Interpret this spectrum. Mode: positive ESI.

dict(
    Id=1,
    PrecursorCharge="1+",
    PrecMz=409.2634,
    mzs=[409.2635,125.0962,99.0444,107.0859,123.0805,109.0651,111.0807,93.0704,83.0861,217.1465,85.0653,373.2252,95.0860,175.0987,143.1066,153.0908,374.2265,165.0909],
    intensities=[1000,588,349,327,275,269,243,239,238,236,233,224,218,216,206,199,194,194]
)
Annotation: Best ion formula, uncertain: C19H38NO8+. The selected precursor is its M+1 isotope peak. Elutes at 3.6 min.

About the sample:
Listed for the study as a whole: Homo sapiens, environmental samples
Instrument: Orbitrap (Q-Exactive)
Preparation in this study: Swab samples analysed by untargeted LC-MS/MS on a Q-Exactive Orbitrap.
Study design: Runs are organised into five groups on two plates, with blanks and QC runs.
Material: swab
